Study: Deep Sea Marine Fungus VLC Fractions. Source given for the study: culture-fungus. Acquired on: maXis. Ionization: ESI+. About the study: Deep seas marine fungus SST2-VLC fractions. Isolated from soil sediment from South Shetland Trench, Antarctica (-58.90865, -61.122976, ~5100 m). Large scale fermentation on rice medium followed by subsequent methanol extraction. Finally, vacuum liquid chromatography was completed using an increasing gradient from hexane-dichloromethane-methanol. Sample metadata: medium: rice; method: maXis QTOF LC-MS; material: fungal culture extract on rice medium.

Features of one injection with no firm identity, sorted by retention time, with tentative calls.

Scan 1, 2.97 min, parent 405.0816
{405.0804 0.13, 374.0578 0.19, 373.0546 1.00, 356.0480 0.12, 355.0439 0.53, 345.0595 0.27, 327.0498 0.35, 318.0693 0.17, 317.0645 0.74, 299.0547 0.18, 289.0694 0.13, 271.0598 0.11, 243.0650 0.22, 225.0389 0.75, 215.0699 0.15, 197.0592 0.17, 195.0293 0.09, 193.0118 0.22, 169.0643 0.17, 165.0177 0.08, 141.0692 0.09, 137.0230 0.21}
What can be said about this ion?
Ion C19H17O10+, likely [M+H]+ of C19H16O10; structure open. (p = 0.87)

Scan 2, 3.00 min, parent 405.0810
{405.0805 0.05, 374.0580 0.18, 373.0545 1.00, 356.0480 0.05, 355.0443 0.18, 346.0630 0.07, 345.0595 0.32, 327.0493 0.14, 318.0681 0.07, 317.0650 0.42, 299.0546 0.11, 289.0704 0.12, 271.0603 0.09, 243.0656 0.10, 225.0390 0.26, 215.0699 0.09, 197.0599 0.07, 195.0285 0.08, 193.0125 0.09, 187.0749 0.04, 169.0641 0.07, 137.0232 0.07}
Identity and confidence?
Ion C19H17O10+, likely [M+H]+ of C19H16O10; structure open. (p = 0.87)

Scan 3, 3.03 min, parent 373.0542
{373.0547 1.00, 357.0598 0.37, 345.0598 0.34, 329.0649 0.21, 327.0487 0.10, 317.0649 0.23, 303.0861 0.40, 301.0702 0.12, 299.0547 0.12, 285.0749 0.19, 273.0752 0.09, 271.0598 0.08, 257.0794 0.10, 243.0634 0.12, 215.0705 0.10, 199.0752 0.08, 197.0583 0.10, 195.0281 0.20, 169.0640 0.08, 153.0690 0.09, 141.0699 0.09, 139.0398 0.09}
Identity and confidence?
Assigned ions: 345.0598 C17H13O8+, 317.0649 C16H13O7+. Ion C18H13O9+, likely [M+H]+ of C18H12O9; structure open. (p = 0.72)

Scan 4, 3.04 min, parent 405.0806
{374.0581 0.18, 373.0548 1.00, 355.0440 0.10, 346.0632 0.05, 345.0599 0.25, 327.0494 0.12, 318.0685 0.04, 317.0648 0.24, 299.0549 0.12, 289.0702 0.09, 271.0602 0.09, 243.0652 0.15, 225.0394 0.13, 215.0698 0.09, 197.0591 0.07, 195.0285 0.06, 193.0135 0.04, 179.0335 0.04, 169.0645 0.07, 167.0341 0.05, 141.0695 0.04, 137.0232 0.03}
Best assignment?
Main product ions: 373.0548 C18H13O9+, 345.0599 C17H13O8+, 317.0648 C16H13O7+. Ion C19H17O10+, likely [M+H]+ of C19H16O10; structure open. (p = 0.86)

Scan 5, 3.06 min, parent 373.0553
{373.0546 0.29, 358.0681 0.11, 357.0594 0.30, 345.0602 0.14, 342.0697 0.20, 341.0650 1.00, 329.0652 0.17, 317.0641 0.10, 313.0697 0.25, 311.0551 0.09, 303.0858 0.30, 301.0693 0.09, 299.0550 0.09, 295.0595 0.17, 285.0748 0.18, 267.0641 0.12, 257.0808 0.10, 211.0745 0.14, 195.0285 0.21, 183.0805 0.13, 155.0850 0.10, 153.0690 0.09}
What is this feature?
Ion C18H13O9+, likely [M+H]+ of C18H12O9; structure open.

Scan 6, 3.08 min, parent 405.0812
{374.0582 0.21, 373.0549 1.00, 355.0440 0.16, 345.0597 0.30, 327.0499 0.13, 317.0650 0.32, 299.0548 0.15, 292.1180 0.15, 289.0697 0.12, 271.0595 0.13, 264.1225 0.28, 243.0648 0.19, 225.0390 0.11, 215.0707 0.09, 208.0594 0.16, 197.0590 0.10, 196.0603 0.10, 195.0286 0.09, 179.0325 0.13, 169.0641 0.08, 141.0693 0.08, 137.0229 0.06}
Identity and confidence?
Ion C19H17O10+, likely [M+H]+ of C19H16O10; structure open. (p = 0.84)

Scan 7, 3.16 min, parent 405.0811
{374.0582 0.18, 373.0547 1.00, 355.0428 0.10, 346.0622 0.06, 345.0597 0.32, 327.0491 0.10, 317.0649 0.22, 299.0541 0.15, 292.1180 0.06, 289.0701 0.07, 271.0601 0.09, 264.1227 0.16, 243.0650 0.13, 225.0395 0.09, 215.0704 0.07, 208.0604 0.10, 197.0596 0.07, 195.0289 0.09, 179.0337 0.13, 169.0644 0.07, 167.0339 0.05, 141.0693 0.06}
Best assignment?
Peaks explained: 373.0547 C18H13O9+, 345.0597 C17H13O8+, 317.0649 C16H13O7+. Ion C19H17O10+, likely [M+H]+ of C19H16O10; structure open. (p = 0.85)

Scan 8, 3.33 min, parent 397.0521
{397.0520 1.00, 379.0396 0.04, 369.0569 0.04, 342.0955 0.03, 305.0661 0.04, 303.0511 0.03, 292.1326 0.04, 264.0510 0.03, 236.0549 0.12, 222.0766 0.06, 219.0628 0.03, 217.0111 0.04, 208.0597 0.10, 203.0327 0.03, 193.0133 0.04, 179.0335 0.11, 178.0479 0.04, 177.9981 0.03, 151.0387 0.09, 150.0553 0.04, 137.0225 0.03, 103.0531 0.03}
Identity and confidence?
Best ion formula, uncertain: C18H14NaO9+. This ion alone may not settle the call.

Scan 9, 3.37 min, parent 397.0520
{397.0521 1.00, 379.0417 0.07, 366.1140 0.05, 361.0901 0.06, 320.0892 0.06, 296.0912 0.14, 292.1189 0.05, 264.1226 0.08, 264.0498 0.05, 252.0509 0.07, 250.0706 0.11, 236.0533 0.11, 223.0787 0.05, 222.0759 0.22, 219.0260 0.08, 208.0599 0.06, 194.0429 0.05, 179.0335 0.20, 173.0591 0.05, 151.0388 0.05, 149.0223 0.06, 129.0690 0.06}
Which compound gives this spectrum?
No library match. Formula: undetermined. Losses from the precursor: H2O to 379.0417. Fragments with one fitting formula: 149.0223 C8H5O3+, 129.0690 C10H9+.

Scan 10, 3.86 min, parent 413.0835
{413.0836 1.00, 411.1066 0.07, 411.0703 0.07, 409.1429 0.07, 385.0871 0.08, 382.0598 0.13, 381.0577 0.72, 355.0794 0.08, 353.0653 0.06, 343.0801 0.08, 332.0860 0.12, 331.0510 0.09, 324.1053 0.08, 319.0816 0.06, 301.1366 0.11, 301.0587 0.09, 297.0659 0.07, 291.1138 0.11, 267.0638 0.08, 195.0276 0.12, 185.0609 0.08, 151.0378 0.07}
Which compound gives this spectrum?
Best ion formula, uncertain: C19H18NaO9+. (p = 0.57)

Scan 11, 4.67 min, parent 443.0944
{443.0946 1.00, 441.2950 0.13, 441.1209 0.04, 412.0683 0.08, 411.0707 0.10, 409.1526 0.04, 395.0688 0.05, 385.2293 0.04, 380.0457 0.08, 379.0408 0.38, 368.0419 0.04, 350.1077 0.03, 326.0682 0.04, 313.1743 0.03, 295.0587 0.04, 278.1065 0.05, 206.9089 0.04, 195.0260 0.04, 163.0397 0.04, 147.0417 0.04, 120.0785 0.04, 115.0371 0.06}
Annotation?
Best ion formula, uncertain: C20H20NaO10+. A better scan would help confirm this.

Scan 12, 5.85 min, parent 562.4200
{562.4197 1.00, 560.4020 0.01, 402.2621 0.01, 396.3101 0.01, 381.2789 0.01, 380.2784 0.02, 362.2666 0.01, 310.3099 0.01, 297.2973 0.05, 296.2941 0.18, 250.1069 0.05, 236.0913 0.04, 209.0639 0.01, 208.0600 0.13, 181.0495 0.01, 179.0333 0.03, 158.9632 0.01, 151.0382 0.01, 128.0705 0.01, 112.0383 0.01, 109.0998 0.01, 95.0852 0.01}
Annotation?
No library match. Formula: undetermined. Fragments with one fitting formula: 128.0705 C6H10NO2+, 95.0852 C7H11+.

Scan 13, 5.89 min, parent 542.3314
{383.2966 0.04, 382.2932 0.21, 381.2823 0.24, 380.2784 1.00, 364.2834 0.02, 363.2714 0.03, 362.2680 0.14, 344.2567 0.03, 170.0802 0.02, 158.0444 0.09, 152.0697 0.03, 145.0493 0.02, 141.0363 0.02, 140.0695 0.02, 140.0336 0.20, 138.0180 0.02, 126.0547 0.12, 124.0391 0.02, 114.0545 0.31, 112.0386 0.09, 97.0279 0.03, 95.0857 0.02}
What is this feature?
Best ion formula, uncertain: C28H48NO9+. This ion alone may not settle the call. (p = 0.73)

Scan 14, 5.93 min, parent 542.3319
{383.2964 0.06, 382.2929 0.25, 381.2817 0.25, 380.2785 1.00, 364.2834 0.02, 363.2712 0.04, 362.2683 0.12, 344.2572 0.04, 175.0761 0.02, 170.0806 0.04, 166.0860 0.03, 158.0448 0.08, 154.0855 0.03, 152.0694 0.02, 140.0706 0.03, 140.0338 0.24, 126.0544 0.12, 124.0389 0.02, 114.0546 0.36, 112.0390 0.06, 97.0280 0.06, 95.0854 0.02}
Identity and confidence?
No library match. Formula: undetermined. Losses from the precursor: C6H10O5 to 380.2785, C6H12O6 to 362.2683. Fragments with one fitting formula: 140.0338 C6H6NO3+, 126.0544 C6H8NO2+, 114.0546 C5H8NO2+.

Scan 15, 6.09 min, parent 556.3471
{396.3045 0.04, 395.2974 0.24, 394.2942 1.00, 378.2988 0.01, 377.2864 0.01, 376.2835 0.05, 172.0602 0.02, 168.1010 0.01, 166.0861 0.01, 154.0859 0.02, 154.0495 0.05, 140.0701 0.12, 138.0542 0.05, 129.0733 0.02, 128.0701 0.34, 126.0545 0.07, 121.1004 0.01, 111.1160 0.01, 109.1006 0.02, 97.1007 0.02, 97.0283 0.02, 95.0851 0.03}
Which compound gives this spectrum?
Main product ions: 394.2942 C23H40NO4+, 376.2835 C23H38NO3+, 154.0495 C7H8NO3+, 140.0701 C7H10NO2+, 128.0701 C6H10NO2+, 126.0545 C6H8NO2+. Best ion formula, uncertain: C29H50NO9+. (p = 0.65)

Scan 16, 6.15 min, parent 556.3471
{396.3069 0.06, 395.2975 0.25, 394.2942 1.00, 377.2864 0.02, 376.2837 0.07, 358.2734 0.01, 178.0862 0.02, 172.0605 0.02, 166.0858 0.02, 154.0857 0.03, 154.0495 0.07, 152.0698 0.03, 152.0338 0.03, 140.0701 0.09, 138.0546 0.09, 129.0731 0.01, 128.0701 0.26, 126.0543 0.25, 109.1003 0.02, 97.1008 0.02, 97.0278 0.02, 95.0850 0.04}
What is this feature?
Best ion formula, uncertain: C29H50NO9+. (p = 0.65)

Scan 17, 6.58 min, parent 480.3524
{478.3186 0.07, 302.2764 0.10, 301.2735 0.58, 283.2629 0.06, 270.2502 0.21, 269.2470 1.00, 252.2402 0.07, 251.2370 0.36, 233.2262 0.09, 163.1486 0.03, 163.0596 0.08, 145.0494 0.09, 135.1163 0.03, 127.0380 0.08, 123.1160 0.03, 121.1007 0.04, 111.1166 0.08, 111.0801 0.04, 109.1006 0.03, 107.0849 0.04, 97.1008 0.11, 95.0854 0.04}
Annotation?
Ion C24H50NO8+, likely [M+NH4]+ of C24H46O8; structure open. (p = 0.82)

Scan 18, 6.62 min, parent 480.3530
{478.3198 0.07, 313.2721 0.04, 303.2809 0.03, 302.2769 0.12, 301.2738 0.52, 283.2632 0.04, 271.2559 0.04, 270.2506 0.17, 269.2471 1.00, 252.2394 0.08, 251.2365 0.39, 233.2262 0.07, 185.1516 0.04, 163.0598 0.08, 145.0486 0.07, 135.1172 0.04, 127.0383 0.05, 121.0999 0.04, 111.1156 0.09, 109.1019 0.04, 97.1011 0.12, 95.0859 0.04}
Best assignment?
Ion C24H50NO8+, likely [M+NH4]+ of C24H46O8; structure open. (p = 0.81)

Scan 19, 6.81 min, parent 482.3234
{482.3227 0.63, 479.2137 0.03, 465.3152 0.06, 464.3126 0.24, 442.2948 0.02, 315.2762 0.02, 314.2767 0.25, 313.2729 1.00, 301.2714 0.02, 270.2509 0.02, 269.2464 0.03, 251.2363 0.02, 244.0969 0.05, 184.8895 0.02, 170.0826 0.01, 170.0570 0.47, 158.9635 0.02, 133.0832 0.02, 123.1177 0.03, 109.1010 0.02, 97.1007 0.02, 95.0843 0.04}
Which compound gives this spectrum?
Assigned ions: 464.3126 C23H47NO6P+, 313.2729 C19H37O3+, 170.0570 C4H13NO4P+. A weak lead: LPE 18:0, C23H48NO7P, [M+H]+. (p = 0.63)

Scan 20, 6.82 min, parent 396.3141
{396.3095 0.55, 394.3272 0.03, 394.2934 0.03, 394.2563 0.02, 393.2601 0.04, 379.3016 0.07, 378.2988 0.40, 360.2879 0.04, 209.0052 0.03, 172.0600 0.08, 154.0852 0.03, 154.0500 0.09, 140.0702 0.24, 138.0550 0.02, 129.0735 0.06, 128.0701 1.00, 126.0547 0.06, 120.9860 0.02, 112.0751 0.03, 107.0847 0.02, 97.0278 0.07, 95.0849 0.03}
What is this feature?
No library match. Formula: undetermined. Fragments with one fitting formula: 172.0600 C7H10NO4+, 140.0702 C7H10NO2+, 128.0701 C6H10NO2+.

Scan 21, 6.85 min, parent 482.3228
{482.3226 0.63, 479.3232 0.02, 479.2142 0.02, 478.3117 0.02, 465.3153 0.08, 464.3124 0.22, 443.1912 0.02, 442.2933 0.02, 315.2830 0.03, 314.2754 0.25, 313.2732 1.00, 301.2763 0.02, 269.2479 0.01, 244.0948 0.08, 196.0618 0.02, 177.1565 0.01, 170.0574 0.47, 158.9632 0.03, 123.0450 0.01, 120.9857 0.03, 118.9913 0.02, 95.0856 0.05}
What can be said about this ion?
A weak lead: LPE 18:0, C23H48NO7P, [M+H]+. (p = 0.63)

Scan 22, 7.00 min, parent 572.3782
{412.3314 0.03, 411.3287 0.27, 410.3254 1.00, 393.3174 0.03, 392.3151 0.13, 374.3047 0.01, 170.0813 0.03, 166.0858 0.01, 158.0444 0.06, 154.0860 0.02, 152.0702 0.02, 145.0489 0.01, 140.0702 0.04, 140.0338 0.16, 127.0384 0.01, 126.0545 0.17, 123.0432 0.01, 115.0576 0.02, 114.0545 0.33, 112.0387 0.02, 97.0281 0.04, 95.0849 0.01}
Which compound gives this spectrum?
Peaks explained: 410.3254 C24H44NO4+, 126.0545 C6H8NO2+, 114.0545 C5H8NO2+. Ion C30H54NO9+, likely [M+H]+ of C30H53NO9; structure open. (p = 0.88)
